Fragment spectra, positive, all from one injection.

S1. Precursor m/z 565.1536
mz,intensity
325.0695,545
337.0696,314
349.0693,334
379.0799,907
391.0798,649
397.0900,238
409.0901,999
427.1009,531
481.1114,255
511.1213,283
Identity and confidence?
Ion formula C26H29O14+; adduct and structure open. Elutes at 3.5 min.
Assigned peaks: 325.0695 C18H13O6+; 337.0696 C19H13O6+; 397.0900 C21H17O8+ (loss of C5H12O6); 427.1009 C22H19O9+ (loss of C4H10O5); 481.1114 C25H21O10+ (loss of CH8O4); 511.1213 C26H23O11+ (loss of 3 H2O)

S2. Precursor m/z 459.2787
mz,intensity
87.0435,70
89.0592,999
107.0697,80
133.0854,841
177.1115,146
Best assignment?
Likely decaethylene glycol, OCCOCCOCCOCCOCCOCCOCCOCCOCCOCCO (C20H42O11, [M+H]+). Elutes at 3.6 min.
Structure candidates for C20H42O11 [M+H]+, most likely first: decaethylene glycol, OCCOCCOCCOCCOCCOCCOCCOCCOCCOCCO: 0.72; other: 0.28
Assigned peaks: 87.0435 C4H7O2+; 89.0592 C4H9O2+ (*CCOCCO); 107.0697 C4H11O3+ (*OCCOCCO); 133.0854 C6H13O3+ (*CCOCCOCCO); 177.1115 C8H17O4+ (*CCOCCOCCOCCO)

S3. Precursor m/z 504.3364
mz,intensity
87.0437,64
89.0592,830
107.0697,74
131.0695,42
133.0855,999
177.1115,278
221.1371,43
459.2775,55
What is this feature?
[M+NH4]+ of C22H46O11; best candidate, uncertain: CCOCCOCCOCCOCCOCCOCCOCCOCCOCCOCCO. Elutes at 3.6 min.
Structure candidates for C22H46O11 [M+NH4]+, most likely first: CCOCCOCCOCCOCCOCCOCCOCCOCCOCCOCCO: 0.64; OCCOCCOCCOCCOCCCCOCCOCCOCCOCCOCCO: 0.03; other: 0.33
Assigned peaks: 87.0437 C4H7O2+; 89.0592 C4H9O2+; 107.0697 C4H11O3+; 131.0695 C6H11O3+; 133.0855 C6H13O3+; 177.1115 C8H17O4+; 221.1371 C10H21O5+; 459.2775 C20H43O11+ (loss of C2H7N)

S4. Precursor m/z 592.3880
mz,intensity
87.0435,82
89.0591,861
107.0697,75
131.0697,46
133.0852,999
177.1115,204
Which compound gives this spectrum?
C26H58NO13+; most likely C26H54O13 as [M+NH4]+. No structure assigned. Class: Organooxygen compounds. Elutes at 4.0 min.
Structure candidates for C26H54O13 [M+NH4]+, most likely first: CCOCCOCCOCCOCCOCCOCCOCCOCCOCCOCCOCCOCCO: 0.43; OCCOCCOCCOCCOCCOCCCCOCCOCCOCCOCCOCCOCCO: 0.05; other: 0.52
Assigned peaks: 87.0435 C4H7O2+; 89.0591 C4H9O2+; 107.0697 C4H11O3+; 131.0697 C6H11O3+; 133.0852 C6H13O3+; 177.1115 C8H17O4+

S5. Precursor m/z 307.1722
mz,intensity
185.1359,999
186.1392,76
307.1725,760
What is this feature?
Ranked ion formulas (unconfirmed): C18H27O2S+ (score 0.46, explains 86%). Elutes at 4.1 min.

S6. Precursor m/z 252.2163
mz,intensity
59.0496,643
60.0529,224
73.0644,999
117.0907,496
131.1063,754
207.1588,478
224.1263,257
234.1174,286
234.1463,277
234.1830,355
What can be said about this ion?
C12H30NO4+; most likely C12H26O4 as [M+NH4]+. No structure assigned. Elutes at 4.1 min.
Structure candidates for C12H26O4 [M+NH4]+, most likely first: 1-ethoxy-2-[2-(2-methoxypropoxy)propoxy]propane, CCOCC(C)OCC(C)OCC(C)OC: 0.06; 2-[2-(2-ethoxypropoxy)propoxy]-1-methoxypropane, CCOC(C)COC(C)COC(C)COC: 0.05; other: 0.89
Assigned peaks: 59.0496 C3H7O+ (loss of C9H23NO3); 73.0644 C4H9O+ (loss of C8H21NO3); 117.0907 C6H13O2+ (loss of C6H17NO2); 131.1063 C7H15O2+ (loss of C5H15NO2); 207.1588 C10H23O4+ (loss of C2H7N)

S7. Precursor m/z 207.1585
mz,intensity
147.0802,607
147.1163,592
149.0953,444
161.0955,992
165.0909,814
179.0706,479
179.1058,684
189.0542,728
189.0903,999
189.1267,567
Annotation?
Ion formula C10H23O4+; adduct and structure open. A better scan would help confirm this. Elutes at 4.2 min.

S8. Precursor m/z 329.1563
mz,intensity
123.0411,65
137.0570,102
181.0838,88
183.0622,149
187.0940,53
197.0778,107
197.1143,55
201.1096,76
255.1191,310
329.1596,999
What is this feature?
Ranked ion formulas (unconfirmed): C14H26NaO7+ (score 0.21, explains 55%). Neutral losses: C5H8O4 to 197.1143. Elutes at 4.4 min.

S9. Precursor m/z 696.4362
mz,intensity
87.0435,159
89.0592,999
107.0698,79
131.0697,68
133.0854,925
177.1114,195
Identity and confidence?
Likely HO-PEG15-OH, OCCOCCOCCOCCOCCOCCOCCOCCOCCOCCOCCOCCOCCOCCOCCO (C30H62O16, [M+NH4]+). Elutes at 4.4 min.
Structure candidates for C30H62O16 [M+NH4]+, most likely first: HO-PEG15-OH, OCCOCCOCCOCCOCCOCCOCCOCCOCCOCCOCCOCCOCCOCCOCCO: 0.89; other: 0.11
Assigned peaks: 87.0435 C4H7O2+; 89.0592 C4H9O2+ (*CCOCCO); 107.0698 C4H11O3+ (*OCCOCCO); 131.0697 C6H11O3+; 133.0854 C6H13O3+ (*CCOCCOCCO); 177.1114 C8H17O4+ (*CCOCCOCCOCCO)

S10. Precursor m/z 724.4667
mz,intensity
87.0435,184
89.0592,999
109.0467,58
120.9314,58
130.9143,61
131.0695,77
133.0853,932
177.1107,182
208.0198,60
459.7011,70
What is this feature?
Tentative composition C32H70NO16+. Elutes at 4.4 min.
Structure candidates for C32H66O16 [M+NH4]+, most likely first: OCCOCCOCCOCCOCCOCCOCCOCCCCOCCOCCOCCOCCOCCOCCOCCO (in silico): 0.11; CCOCCOCCOCCOCCOCCOCCOCCOCCOCCOCCOCCOCCOCCOCCOCCO: 0.04; other: 0.85
Assigned peaks: 87.0435 C4H7O2+; 89.0592 C4H9O2+; 131.0695 C6H11O3+; 133.0853 C6H13O3+; 177.1107 C8H17O4+

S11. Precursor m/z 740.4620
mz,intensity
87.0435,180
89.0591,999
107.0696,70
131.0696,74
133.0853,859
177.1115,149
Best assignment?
Likely HO-PEG16-OH, OCCOCCOCCOCCOCCOCCOCCOCCOCCOCCOCCOCCOCCOCCOCCOCCO (C32H66O17, [M+NH4]+). Class: Organooxygen compounds. Elutes at 4.5 min.
Structure candidates for C32H66O17 [M+NH4]+, most likely first: HO-PEG16-OH, OCCOCCOCCOCCOCCOCCOCCOCCOCCOCCOCCOCCOCCOCCOCCOCCO: 0.84; other: 0.16
Assigned peaks: 87.0435 C4H7O2+; 89.0591 C4H9O2+ (*CCOCCO); 107.0696 C4H11O3+ (*OCCOCCO); 131.0696 C6H11O3+; 133.0853 C6H13O3+ (*CCOCCOCCO); 177.1115 C8H17O4+ (*CCOCCOCCOCCO)

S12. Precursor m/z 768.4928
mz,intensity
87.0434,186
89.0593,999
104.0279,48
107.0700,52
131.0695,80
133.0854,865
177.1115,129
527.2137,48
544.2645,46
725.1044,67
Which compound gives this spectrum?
C34H74NO17+; most likely C34H70O17 as [M+NH4]+. No structure assigned. Elutes at 4.5 min.
Structure candidates for C34H70O17 [M+NH4]+, most likely first: CCOCCOCCOCCOCCOCCOCCOCCOCCOCCOCCOCCOCCOCCOCCOCCOCCO (in silico): 0.14; other: 0.86
Assigned peaks: 87.0434 C4H7O2+; 89.0593 C4H9O2+; 107.0700 C4H11O3+; 131.0695 C6H11O3+; 133.0854 C6H13O3+; 177.1115 C8H17O4+

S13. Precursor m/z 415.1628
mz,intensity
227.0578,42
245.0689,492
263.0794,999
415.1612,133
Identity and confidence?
Likely metal adduct ion. Elutes at 4.6 min.

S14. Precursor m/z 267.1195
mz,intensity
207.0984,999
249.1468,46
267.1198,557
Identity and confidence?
Tentative composition C12H20NaO5+. Possibly formed in the source. Elutes at 4.6 min.
Assigned peaks: 207.0984 C10H16NaO3+ (loss of C2H4O2); 267.1198 C12H20NaO5+ precursor

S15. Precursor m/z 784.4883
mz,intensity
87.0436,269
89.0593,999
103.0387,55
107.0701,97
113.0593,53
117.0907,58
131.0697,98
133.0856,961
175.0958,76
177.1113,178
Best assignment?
Likely HO-PEG17-OH, OCCOCCOCCOCCOCCOCCOCCOCCOCCOCCOCCOCCOCCOCCOCCOCCOCCO (C34H70O18, [M+NH4]+). Class: Organooxygen compounds. Elutes at 4.7 min.
Structure candidates for C34H70O18 [M+NH4]+, most likely first: HO-PEG17-OH, OCCOCCOCCOCCOCCOCCOCCOCCOCCOCCOCCOCCOCCOCCOCCOCCOCCO: 0.86; other: 0.14
Assigned peaks: 87.0436 C4H7O2+; 89.0593 C4H9O2+ (*CCOCCO); 103.0387 C4H7O3+; 107.0701 C4H11O3+ (*OCCOCCO); 113.0593 C6H9O2+; 117.0907 C6H13O2+; 131.0697 C6H11O3+; 133.0856 C6H13O3+ (*CCOCCOCCO); 175.0958 C8H15O4+; 177.1113 C8H17O4+ (*CCOCCOCCOCCO)

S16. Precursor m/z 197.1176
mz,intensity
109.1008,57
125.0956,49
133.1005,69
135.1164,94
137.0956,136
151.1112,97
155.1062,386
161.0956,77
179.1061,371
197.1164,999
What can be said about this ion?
C11H17O3+; most likely C11H16O3 as [M+H]+. No structure assigned. Elutes at 4.7 min.
Structure candidates for C11H16O3 [M+H]+, most likely first: Loliolide, CC1(C)CC(O)CC2(C)OC(=O)C=C12: 0.24; other: 0.76
Assigned peaks: 109.1008 C8H13+ (loss of C3H4O3); 125.0956 C8H13O+ (loss of C3H4O2); 133.1005 C10H13+ (loss of CH2O2 + H2O); 135.1164 C10H15+ (loss of CH2O3); 137.0956 C9H13O+ (loss of C2H4O2); 151.1112 C10H15O+ (loss of CH2O2); 155.1062 C9H15O2+ (loss of C2H2O); 161.0956 C11H13O+ (loss of 2 H2O); 179.1061 C11H15O2+ (loss of H2O); 197.1164 C11H17O3+ precursor

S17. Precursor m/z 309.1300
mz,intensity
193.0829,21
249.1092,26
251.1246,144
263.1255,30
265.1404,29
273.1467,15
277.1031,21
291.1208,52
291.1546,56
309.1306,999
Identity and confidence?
C14H22NaO6+; most likely C14H22O6 as [M+Na]+. No structure assigned. Elutes at 4.7 min.
Assigned peaks: 193.0829 C9H14NaO3+ (loss of C5H8O3); 249.1092 C12H18NaO4+ (loss of C2H4O2); 251.1246 C12H20NaO4+ (loss of C2H2O2); 263.1255 C13H20NaO4+ (loss of CH2O2); 265.1404 C13H22NaO4+ (loss of CO2); 277.1031 C13H18NaO5+ (loss of CH4O); 309.1306 C14H22NaO6+ precursor

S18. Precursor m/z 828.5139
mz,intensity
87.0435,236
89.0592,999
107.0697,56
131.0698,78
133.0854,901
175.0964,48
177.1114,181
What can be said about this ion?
[M+NH4]+ of C36H74O19; best candidate, uncertain: OCCOCCOCCOCCOCCOCCOCCOCCOCCOCCOCCOCCOCCOCCOCCOCCOCCOCCO. Elutes at 4.7 min.
Structure candidates for C36H74O19 [M+NH4]+, most likely first: OCCOCCOCCOCCOCCOCCOCCOCCOCCOCCOCCOCCOCCOCCOCCOCCOCCOCCO: 0.69; other: 0.31
Assigned peaks: 87.0435 C4H7O2+; 89.0592 C4H9O2+; 107.0697 C4H11O3+; 131.0698 C6H11O3+; 133.0854 C6H13O3+; 175.0964 C8H15O4+; 177.1114 C8H17O4+

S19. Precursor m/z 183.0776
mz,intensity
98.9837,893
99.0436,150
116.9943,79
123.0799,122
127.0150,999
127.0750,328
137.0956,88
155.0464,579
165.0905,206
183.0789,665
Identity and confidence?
[M+H]+ of C6H15O4P; a weak lead is Triethyl phosphate, CCOP(=O)(OCC)OCC or something close to it. A better scan would help confirm this. Elutes at 4.8 min.
Structure candidates for C6H15O4P [M+H]+, most likely first: Triethyl phosphate, CCOP(=O)(OCC)OCC: 0.45; other: 0.55
Assigned peaks: 98.9837 H4O4P+ (loss of C6H12); 127.0150 C2H8O4P+ (loss of C4H8); 155.0464 C4H12O4P+ (loss of C2H4); 183.0789 C6H16O4P+ precursor

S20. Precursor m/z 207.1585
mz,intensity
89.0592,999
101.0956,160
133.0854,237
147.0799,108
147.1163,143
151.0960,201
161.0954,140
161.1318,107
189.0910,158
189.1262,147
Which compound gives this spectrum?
[M+H]+ of C10H22O4; best candidate, uncertain: Triethylene glycol monobutyl ether, CCCCOCCOCCOCCO. Elutes at 4.8 min.
Structure candidates for C10H22O4 [M+H]+, most likely first: Triethylene glycol monobutyl ether, CCCCOCCOCCOCCO: 0.64; other: 0.36
Assigned peaks: 89.0592 C4H9O2+ (loss of C6H14O2); 101.0956 C6H13O+ (loss of C4H10O3); 133.0854 C6H13O3+ (loss of C4H10O); 151.0960 C6H15O4+ (loss of C4H8)

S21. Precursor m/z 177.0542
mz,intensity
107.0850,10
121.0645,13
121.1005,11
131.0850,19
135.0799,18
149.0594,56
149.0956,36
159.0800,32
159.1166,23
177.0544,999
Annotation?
Tentative composition C10H9O3+. The call may need more than this one scan. Elutes at 4.8 min.

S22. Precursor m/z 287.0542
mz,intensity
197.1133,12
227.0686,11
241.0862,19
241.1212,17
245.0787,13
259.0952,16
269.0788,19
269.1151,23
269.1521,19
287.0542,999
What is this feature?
No confident match or formula. Elutes at 4.9 min.

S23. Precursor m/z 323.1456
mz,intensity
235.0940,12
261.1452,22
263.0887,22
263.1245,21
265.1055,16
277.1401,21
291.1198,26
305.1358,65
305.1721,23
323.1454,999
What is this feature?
Tentative composition C15H24NaO6+. A better scan would help confirm this. Elutes at 4.9 min.
Assigned peaks: 235.0940 C11H16NaO4+ (loss of C4H8O2); 261.1452 C14H22NaO3+ (loss of CH2O3); 263.0887 C12H16NaO5+ (loss of C3H8O); 263.1245 C13H20NaO4+ (loss of C2H4O2); 277.1401 C14H22NaO4+ (loss of CH2O2); 291.1198 C14H20NaO5+ (loss of CH4O); 305.1358 C15H22NaO5+ (loss of H2O); 323.1454 C15H24NaO6+ precursor

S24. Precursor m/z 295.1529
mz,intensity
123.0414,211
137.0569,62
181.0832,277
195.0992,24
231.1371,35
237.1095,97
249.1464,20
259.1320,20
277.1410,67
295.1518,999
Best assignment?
Tentative composition C16H23O5+. A better scan would help confirm this. Elutes at 5.0 min.

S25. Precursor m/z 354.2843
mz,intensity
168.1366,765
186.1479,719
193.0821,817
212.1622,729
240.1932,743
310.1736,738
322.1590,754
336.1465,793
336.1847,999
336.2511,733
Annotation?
Ion formula C17H40NO6+; adduct and structure open. A better scan would help confirm this. Elutes at 5.0 min.

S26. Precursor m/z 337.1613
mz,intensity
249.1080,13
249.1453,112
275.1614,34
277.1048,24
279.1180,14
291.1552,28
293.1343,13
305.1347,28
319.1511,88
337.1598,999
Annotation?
C16H26NaO6+; most likely C16H26O6 as [M+Na]+. No structure assigned. A better scan would help confirm this. Elutes at 5.1 min.
Assigned peaks: 249.1080 C12H18NaO4+ (loss of C4H8O2); 249.1453 C13H22NaO3+ (loss of C3H4O3); 275.1614 C15H24NaO3+ (loss of CH2O3); 291.1552 C15H24NaO4+ (loss of CH2O2); 293.1343 C14H22NaO5+ (loss of C2H4O); 305.1347 C15H22NaO5+ (loss of CH4O); 319.1511 C16H24NaO5+ (loss of H2O); 337.1598 C16H26NaO6+ precursor

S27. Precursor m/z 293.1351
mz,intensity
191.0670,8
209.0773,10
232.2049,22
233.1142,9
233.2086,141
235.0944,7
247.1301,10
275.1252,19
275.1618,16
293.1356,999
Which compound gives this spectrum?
Tentative composition C14H22NaO5+. The call may need more than this one scan. Elutes at 5.2 min.

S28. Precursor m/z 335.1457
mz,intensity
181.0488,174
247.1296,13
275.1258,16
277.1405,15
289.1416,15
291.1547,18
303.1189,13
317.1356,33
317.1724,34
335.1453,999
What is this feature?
C16H24NaO6+; most likely C16H24O6 as [M+Na]+. No structure assigned. Elutes at 5.2 min.
Assigned peaks: 181.0488 C9H9O4+ (loss of C7H15NaO2); 247.1296 C13H20NaO3+ (loss of C3H4O3); 277.1405 C14H22NaO4+ (loss of C2H2O2); 291.1547 C15H24NaO4+ (loss of CO2); 303.1189 C15H20NaO5+ (loss of CH4O); 317.1356 C16H22NaO5+ (loss of H2O); 335.1453 C16H24NaO6+ precursor

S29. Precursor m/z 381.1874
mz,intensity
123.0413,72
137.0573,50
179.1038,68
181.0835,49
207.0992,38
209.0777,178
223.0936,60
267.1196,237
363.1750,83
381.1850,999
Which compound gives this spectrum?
Tentative composition C18H30NaO7+. Elutes at 5.3 min.
Assigned peaks: 123.0413 C5H8NaO2+; 137.0573 C6H10NaO2+; 179.1038 C9H16NaO2+; 181.0835 C8H14NaO3+; 207.0992 C10H16NaO3+ (loss of C8H14O4); 209.0777 C9H14NaO4+ (loss of C9H16O3); 223.0936 C10H16NaO4+ (loss of C8H14O3); 267.1196 C12H20NaO5+ (loss of C6H10O2); 381.1850 C18H30NaO7+ precursor

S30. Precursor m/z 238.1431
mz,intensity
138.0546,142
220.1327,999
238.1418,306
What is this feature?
C13H20NO3+; most likely C13H19NO3 as [M+H]+. No structure assigned. Elutes at 5.4 min.
Assigned peaks: 138.0546 C7H8NO2+ (loss of C6H12O); 220.1327 C13H18NO2+ (loss of H2O); 238.1418 C13H20NO3+ precursor

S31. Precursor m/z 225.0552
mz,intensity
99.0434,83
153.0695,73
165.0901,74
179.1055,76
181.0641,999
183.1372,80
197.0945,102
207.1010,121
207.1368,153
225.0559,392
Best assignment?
Fragments with one fitting formula: 99.0434 C5H7O2+. Elutes at 5.4 min.

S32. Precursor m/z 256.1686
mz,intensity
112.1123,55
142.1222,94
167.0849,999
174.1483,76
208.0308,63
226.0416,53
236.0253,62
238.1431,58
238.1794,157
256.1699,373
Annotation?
Ion formula C17H22NO+; adduct and structure open. A better scan would help confirm this. Elutes at 5.5 min.
Assigned peaks: 112.1123 C7H14N+ (loss of C10H8O); 142.1222 C8H16NO+ (loss of C9H6); 167.0849 C13H11+ (loss of C4H11NO); 256.1699 C17H22NO+ precursor

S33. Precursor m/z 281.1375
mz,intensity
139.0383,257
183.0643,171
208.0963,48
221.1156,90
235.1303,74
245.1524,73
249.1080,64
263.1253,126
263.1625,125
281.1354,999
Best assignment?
Neutral losses: C2H4O2 to 221.1156. Fragments with one fitting formula: 139.0383 C7H7O3+. Elutes at 5.6 min.

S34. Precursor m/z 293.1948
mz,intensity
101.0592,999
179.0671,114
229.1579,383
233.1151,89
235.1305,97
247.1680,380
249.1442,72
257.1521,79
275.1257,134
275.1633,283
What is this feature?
Ion formula C14H29O6+; adduct and structure open. Elutes at 5.6 min.

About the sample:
Source given for the study: environmental samples
Acquired on: LTQ Orbitrap Elite
Study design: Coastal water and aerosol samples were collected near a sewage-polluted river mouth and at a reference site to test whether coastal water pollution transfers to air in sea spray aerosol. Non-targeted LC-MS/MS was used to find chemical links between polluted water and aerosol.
Material: sea spray aerosol on filter
Title: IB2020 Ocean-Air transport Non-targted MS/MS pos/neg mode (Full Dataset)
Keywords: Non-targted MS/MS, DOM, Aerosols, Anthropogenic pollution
